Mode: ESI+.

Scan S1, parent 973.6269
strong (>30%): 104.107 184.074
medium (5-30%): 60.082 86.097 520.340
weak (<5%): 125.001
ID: By mass alone: 104.107 C5H14NO+, 86.097 C5H12N+, 60.082 C3H10N+. Possible markers: 104.107 (choline). Eluted at 11.5 min.

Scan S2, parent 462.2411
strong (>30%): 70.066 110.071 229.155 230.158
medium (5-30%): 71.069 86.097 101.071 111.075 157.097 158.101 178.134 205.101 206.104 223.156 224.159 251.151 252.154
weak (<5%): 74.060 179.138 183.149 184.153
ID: By mass alone: 157.097 C7H13N2O2+, 110.071 C5H8N3+, 101.071 C4H9N2O+, 86.097 C5H12N+, 70.066 C4H8N+. Possible markers: 110.071 (histidine immonium), 70.066 (proline immonium). Eluted at 4.8 min.

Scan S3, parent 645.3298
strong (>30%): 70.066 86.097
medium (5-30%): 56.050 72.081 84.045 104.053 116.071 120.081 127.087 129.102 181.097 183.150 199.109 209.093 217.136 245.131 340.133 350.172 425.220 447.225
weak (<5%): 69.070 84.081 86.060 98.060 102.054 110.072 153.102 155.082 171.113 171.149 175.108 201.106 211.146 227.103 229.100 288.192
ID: Ion formula probably C28H49N6O9S+. (p = 0.59). Eluted at 5.4 min.
Possible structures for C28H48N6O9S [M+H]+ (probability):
  CCC(C)C(NC(=O)C(CCSC)NC(=O)C1CCCN1C(=O)C(N)CCC(=O)O)C(=O)NCC(=O)NC(C(=O)O)C(C)C, p=19%
  none of these, p=81%
Peaks:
  56.050: C3H6N+
  70.066: C4H8N+
  72.081: C4H10N+
  84.045: C4H6NO+
  86.060: C4H8NO+
  86.097: C5H12N+
  98.060: C5H8NO+
  104.053: C4H10NS+
  116.071: C5H10NO2+
  120.081: C8H10N+
  127.087: C6H11N2O+
  129.102: C6H13N2O+
  155.082: C7H11N2O2+
  171.149: C9H19N2O+
  175.108: C7H15N2O3+
  181.097: C9H13N2O2+
  183.150: C10H19N2O+
  199.109: C9H15N2O3+
  209.093: C10H13N2O3+
  227.103: C10H15N2O4+
  288.192: C13H26N3O4+
  350.172: C17H24N3O5+

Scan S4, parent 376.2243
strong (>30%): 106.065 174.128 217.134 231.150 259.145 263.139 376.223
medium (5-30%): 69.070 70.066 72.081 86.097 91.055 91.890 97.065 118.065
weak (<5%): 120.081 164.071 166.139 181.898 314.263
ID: Ion formula probably C20H30N3O4+. Class: Carboxylic acids and derivatives. (p = 0.88). Eluted at 7.6 min.
Peaks:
  69.070: C5H9+
  70.066: C4H8N+
  72.081: C4H10N+
  86.097: C5H12N+
  91.055: C7H7+
  97.065: C6H9O+
  106.065: C7H8N+
  118.065: C8H8N+
  164.071: C9H10NO2+
  174.128: C12H16N+
  217.134: C13H17N2O+
  231.150: C14H19N2O+
  259.145: C15H19N2O2+
  263.139: C14H19N2O3+
  376.223: C20H30N3O4+ precursor

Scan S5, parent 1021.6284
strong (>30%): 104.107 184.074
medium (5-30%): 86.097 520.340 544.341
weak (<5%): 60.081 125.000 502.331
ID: By mass alone: 104.107 C5H14NO+, 86.097 C5H12N+. Possible markers: 104.107 (choline). Eluted at 11.4 min.

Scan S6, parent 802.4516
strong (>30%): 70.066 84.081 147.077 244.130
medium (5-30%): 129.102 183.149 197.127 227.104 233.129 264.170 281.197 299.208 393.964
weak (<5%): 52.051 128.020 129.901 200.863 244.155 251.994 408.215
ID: [M+H]+ of C38H59N9O10; a weak lead is CC(NC(=O)C(N)CCCCN)C(=O)NC(C(=O)N1CCCC1C(=O)NC(Cc1ccc(O)cc1)C(=O)N1CCCC1C(=O)NC(CCC(N)=O)C(=O)O)C(C)C or something close to it. Class: Carboxylic acids and derivatives. (p = 0.69). Eluted at 2.7 min.
Possible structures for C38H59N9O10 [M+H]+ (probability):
  CC(NC(=O)C(N)CCCCN)C(=O)NC(C(=O)N1CCCC1C(=O)NC(Cc1ccc(O)cc1)C(=O)N1CCCC1C(=O)NC(CCC(N)=O)C(=O)O)C(C)C, p=69%
  none of these, p=31%
Peaks:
  70.066: C4H8N+
  84.081: C5H10N+
  129.102: C6H13N2O+
  147.077: C5H11N2O3+
  183.149: C10H19N2O+
  233.129: C13H17N2O2+
  244.130: C10H18N3O4+
  264.170: C14H22N3O2+
  299.208: C14H27N4O3+

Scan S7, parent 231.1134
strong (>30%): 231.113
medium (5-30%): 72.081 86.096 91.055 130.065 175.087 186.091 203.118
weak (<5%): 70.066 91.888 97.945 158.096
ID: Composition C13H15N2O2+; not identified further. Class: Carboxylic acids and derivatives. (p = 0.99). Eluted at 6.8 min.
Possible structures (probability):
  O=C1NC2CCC(=O)N2C1Cc1ccccc1 as [M+H]+, p=6%
  3-benzyl-6-(2-hydroxyethyl)piperazine-2,5-dione, O=C1NC(Cc2ccccc2)C(=O)NC1CCO as [M+H-H2O]+, p=4%
  none of these, p=90%
Peaks:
  70.066: C4H8N+
  72.081: C4H10N+
  91.055: C7H7+
  130.065: C9H8N+
  158.096: C11H12N+
  175.087: C10H11N2O+
  186.091: C12H12NO+
  203.118: C12H15N2O+
  231.113: C13H15N2O2+ precursor

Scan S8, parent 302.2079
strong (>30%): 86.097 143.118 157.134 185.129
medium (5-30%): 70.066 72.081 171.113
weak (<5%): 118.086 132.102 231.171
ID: [M+H]+ of C14H27N3O4; a weak lead is Ala-Ile-Val, CCC(C)C(NC(=O)C(C)N)C(=O)NC(C(=O)O)C(C)C or something close to it. (p = 0.57). Eluted at 2.8 min.
Possible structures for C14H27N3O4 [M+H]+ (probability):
  Ala-Ile-Val, CCC(C)C(NC(=O)C(C)N)C(=O)NC(C(=O)O)C(C)C, p=57%
  Ala-Leu-Val, CC(C)CC(NC(=O)C(C)N)C(=O)NC(C(=O)O)C(C)C, p=6%
  none of these, p=37%
Peaks:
  70.066: C4H8N+
  72.081: C4H10N+
  86.097: C5H12N+
  118.086: C5H12NO2+
  143.118: C7H15N2O+
  157.134: C8H17N2O+
  171.113: C8H15N2O2+
  185.129: C9H17N2O2+

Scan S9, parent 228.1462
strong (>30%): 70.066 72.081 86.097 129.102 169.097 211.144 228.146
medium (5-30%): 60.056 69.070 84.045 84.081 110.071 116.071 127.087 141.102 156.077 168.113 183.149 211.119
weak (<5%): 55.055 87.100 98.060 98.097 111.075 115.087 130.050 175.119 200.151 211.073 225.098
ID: Ion C9H18N5O2+, likely [M+H]+ of C9H17N5O2; structure open. A better scan would help confirm this. (p = 0.87). Eluted at 1.1 min.
Possible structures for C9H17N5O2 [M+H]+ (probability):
  CC1NC(=O)C(CCCNC(=N)N)NC1=O (in silico), p=11%
  none of these, p=89%
Peaks:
  55.055: C4H7+
  69.070: C5H9+
  70.066: C4H8N+
  72.081: C4H10N+
  84.045: C4H6NO+
  84.081: C5H10N+
  86.097: C5H12N+
  98.060: C5H8NO+
  98.097: C6H12N+
  110.071: C5H8N3+
  115.087: C5H11N2O+
  116.071: C5H10NO2+
  127.087: C6H11N2O+
  129.102: C6H13N2O+
  141.102: C7H13N2O+
  156.077: C6H10N3O2+
  168.113: C8H14N3O+
  169.097: C8H13N2O2+
  200.151: C8H18N5O+
  211.119: C9H15N4O2+
  228.146: C9H18N5O2+ precursor

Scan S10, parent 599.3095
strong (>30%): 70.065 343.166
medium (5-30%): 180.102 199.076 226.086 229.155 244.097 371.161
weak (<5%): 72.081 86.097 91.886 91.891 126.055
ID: By mass alone: 70.065 C4H8N+. Possible markers: 70.065 (proline immonium). Tentative formulas, best first: C34H44N2NaO6+ (score 0.11, explains 93%). Eluted at 7.9 min.

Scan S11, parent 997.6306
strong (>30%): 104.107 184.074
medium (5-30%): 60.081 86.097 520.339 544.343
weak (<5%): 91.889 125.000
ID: By mass alone: 104.107 C5H14NO+, 86.097 C5H12N+, 60.081 C3H10N+. Possible markers: 104.107 (choline). Eluted at 11.5 min.

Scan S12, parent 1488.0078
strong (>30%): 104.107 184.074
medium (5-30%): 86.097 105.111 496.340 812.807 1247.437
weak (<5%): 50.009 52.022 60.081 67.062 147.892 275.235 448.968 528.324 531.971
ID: By mass alone: 104.107 C5H14NO+, 86.097 C5H12N+. Possible markers: 104.107 (choline). Eluted at 11.6 min.

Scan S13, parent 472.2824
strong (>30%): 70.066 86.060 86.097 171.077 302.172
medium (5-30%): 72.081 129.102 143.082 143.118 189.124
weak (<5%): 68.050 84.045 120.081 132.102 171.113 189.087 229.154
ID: By mass alone: 171.077 C7H11N2O3+, 143.118 C7H15N2O+, 143.082 C6H11N2O2+, 129.102 C6H13N2O+, 86.097 C5H12N+, 86.060 C4H8NO+, 72.081 C4H10N+, 70.066 C4H8N+. Possible markers: 86.097 (leucine or isoleucine immonium), 70.066 (proline immonium). Eluted at 5.3 min.

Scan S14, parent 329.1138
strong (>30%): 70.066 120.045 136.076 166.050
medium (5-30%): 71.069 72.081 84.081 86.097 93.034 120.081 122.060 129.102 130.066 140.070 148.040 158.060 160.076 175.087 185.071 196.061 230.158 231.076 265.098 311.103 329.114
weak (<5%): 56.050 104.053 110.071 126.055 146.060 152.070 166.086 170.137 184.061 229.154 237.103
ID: Ion formula probably C17H17N2O5+. (p = 0.54). Eluted at 4.2 min.
Peaks:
  56.050: C3H6N+
  70.066: C4H8N+
  72.081: C4H10N+
  84.081: C5H10N+
  93.034: C6H5O+
  120.045: C7H6NO+
  120.081: C8H10N+
  122.060: C7H8NO+
  126.055: C6H8NO2+
  130.066: C9H8N+
  136.076: C8H10NO+
  140.070: C7H10NO2+
  148.040: C8H6NO2+
  152.070: C8H10NO2+
  158.060: C10H8NO+
  160.076: C10H10NO+
  166.050: C8H8NO3+
  175.087: C10H11N2O+
  184.061: C8H10NO4+
  185.071: C11H9N2O+
  196.061: C9H10NO4+
  231.076: C12H11N2O3+
  265.098: C16H13N2O2+
  311.103: C17H15N2O4+
  329.114: C17H17N2O5+ precursor

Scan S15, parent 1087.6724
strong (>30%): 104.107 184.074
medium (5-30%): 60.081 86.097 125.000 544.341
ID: Ion formula probably C56H101N2O14P2+. (p = 0.59). Eluted at 11.4 min.
Peaks:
  60.081: C3H10N+
  86.097: C5H12N+
  104.107: C5H14NO+
  125.000: C2H6O4P+
  184.074: C5H15NO4P+

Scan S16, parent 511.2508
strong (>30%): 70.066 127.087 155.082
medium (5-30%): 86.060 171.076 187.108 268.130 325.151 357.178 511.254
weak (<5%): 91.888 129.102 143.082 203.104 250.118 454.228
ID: [M+H]+ of C22H34N6O8; a weak lead is CC(NC(=O)C1CCCN1C(=O)CNC(=O)C1CC(O)CN1C(=O)C1CCCN1C(=O)CN)C(=O)O or something close to it. Class: Polypeptides. (p = 0.64). Eluted at 1.5 min.
Possible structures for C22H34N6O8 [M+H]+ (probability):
  CC(NC(=O)C1CCCN1C(=O)CNC(=O)C1CC(O)CN1C(=O)C1CCCN1C(=O)CN)C(=O)O, p=64%
  none of these, p=36%
Peaks:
  70.066: C4H8N+
  86.060: C4H8NO+
  127.087: C6H11N2O+
  143.082: C6H11N2O2+
  155.082: C7H11N2O2+
  171.076: C7H11N2O3+
  187.108: C8H15N2O3+
  250.118: C12H16N3O3+
  268.130: C12H18N3O4+
  325.151: C14H21N4O5+
  357.178: C15H25N4O6+
  511.254: C22H35N6O8+ precursor

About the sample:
Source given for the study: 818|Bacteroides thetaiotaomicron
Mass spectrometer: Q Exactive
Treatment: Mayonnaise extract
Method: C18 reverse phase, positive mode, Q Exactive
Extract: C18 SPE, methanol-water (1:1)
Time: 0 h
Medium: PSB
Project: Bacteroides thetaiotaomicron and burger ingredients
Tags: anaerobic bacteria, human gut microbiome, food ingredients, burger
